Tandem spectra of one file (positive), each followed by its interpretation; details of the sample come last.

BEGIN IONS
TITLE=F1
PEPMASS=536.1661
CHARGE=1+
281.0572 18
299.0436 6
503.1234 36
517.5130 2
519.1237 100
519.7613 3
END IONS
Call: Reads as siloxane background ion. A better scan would help confirm this. Observed at 1124 s.

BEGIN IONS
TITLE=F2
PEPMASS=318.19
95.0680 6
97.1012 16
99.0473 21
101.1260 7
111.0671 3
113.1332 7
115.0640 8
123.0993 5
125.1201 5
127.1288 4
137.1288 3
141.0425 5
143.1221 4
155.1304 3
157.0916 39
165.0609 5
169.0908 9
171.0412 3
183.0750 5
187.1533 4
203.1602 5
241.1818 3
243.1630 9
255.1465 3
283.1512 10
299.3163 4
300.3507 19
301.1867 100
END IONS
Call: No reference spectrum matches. No formula scored well. Small ions: 113.1332 C8H17+, 97.1012 C7H13+. Observed at 1144 s.

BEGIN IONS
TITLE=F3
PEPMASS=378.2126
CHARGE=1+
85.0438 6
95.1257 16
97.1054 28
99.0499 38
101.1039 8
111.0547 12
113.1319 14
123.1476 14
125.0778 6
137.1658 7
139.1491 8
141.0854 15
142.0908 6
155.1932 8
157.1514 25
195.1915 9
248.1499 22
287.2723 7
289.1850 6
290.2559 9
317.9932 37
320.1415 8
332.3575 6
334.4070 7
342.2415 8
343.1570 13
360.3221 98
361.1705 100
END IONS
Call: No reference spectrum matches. No formula scored well. Small ions: 139.1491 C10H19+, 113.1319 C8H17+. Observed at 1209 s.

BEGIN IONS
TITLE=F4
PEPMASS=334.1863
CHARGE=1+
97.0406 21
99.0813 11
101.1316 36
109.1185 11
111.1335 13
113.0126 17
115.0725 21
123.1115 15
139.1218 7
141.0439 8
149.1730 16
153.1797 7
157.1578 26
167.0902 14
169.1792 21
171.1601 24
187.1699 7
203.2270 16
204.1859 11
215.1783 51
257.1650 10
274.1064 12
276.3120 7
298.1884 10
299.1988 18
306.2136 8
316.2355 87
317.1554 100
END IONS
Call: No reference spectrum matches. No formula scored well. Small ions: 101.1316 C7H17+, 99.0813 C6H11O+, 97.0406 C4H5N2O+. Observed at 1219 s.

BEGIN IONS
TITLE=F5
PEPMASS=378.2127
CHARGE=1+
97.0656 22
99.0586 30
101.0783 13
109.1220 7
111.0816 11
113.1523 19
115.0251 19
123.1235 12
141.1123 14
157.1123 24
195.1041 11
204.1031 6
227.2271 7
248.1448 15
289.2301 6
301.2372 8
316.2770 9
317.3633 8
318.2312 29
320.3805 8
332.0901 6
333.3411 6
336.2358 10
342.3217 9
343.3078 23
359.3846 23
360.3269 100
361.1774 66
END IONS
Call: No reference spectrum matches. No formula scored well. Small ions: 111.0816 C7H11O+, 97.0656 C6H9O+. Observed at 1263 s.

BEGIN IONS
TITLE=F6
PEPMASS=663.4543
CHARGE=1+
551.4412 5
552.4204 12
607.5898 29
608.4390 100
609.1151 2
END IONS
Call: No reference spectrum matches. No formula scored well. Observed at 1267 s.

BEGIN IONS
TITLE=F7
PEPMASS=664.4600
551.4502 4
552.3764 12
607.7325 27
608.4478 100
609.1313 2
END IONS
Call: Tentative composition C42H64O4P+. What was isolated is the M+1 isotope of that ion. Observed at 1276 s.

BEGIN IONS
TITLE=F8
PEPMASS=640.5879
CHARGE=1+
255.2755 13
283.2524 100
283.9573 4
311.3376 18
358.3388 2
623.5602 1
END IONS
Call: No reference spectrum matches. No formula scored well. Observed at 1303 s.

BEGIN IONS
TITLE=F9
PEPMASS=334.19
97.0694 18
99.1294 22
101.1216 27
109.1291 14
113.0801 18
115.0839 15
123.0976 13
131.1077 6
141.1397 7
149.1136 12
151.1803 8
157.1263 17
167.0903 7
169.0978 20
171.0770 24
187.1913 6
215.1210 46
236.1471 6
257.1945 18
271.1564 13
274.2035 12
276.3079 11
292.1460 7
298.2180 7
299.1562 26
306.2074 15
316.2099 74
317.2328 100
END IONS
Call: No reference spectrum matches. No formula scored well. Small ions: 141.1397 C8H17N2+, 131.1077 C7H15O2+. Observed at 1332 s.

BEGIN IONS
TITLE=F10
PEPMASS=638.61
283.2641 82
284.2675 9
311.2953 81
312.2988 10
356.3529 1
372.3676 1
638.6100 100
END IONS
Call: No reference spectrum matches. No formula scored well. Observed at 1406 s.

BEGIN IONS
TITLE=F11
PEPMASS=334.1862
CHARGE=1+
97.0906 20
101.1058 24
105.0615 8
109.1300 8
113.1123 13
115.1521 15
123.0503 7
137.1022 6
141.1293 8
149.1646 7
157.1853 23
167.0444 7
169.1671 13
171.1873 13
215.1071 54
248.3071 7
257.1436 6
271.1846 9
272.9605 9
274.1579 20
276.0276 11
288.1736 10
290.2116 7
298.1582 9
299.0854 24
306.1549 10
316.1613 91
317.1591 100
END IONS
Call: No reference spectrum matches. No formula scored well. Observed at 1436 s.

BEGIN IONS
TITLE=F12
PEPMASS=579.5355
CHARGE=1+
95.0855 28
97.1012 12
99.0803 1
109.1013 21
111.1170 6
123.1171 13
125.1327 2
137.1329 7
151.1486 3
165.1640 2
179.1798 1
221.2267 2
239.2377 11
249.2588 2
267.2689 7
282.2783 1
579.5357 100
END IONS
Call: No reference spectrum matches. No formula scored well. Small ions: 151.1486 C11H19+, 137.1329 C10H17+, 125.1327 C9H17+, 123.1171 C9H15+, 111.1170 C8H15+, 109.1013 C8H13+, 97.1012 C7H13+, 95.0855 C7H11+. Observed at 1454 s.

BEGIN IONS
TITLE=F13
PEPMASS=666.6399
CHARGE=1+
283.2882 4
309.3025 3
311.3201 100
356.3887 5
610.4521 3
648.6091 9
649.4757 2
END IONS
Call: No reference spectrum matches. No formula scored well. Observed at 1517 s.

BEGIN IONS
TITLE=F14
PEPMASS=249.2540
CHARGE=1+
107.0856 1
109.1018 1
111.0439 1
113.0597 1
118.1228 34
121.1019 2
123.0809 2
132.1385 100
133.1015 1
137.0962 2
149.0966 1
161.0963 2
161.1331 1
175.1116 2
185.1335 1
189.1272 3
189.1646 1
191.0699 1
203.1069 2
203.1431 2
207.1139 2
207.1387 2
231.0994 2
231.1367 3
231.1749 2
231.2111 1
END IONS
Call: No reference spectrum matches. No formula scored well. Small ions: 132.1385 C7H18NO+, 118.1228 C6H16NO+. Observed at 1623 s.

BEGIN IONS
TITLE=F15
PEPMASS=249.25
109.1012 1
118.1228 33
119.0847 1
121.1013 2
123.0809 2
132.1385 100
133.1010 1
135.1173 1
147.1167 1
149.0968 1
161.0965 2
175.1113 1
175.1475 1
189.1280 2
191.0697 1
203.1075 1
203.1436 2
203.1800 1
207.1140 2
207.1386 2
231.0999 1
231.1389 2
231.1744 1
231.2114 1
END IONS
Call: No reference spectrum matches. No formula scored well. Observed at 1656 s.

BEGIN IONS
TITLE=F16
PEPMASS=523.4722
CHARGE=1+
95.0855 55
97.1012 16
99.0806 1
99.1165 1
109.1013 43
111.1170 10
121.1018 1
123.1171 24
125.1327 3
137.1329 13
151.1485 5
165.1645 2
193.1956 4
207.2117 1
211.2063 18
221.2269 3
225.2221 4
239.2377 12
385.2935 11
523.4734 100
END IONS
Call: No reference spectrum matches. No formula scored well. Small ions: 151.1485 C11H19+, 137.1329 C10H17+, 123.1171 C9H15+, 111.1170 C8H15+, 109.1013 C8H13+, 97.1012 C7H13+, 95.0855 C7H11+. Observed at 1664 s.

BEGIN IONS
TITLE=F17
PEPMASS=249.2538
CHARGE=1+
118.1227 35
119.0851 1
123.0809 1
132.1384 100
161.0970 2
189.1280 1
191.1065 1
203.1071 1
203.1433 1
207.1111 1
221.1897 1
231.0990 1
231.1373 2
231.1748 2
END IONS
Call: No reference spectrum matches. No formula scored well. Small ions: 132.1384 C7H18NO+, 118.1227 C6H16NO+. Observed at 1674 s.

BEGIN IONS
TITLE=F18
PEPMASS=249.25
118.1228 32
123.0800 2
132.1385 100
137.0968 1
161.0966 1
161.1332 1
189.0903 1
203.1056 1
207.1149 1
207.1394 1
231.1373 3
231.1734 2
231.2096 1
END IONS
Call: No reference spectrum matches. No formula scored well. Observed at 1687 s.

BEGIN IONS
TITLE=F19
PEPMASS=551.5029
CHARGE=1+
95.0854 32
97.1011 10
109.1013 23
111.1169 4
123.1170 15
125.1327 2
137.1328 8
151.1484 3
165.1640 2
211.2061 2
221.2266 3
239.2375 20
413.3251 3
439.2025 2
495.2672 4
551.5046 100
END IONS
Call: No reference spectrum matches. No formula scored well. Small ions: 165.1640 C12H21+, 151.1484 C11H19+, 137.1328 C10H17+, 123.1170 C9H15+, 111.1169 C8H15+, 109.1013 C8H13+, 97.1011 C7H13+, 95.0854 C7H11+. Observed at 1697 s.

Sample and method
Acquired on: LTQ Velos ETD
Study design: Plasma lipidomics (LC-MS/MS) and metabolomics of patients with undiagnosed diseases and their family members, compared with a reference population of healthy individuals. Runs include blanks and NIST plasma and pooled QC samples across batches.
Run type: blank
Method: LC-MS/MS lipidomics, positive mode
Title: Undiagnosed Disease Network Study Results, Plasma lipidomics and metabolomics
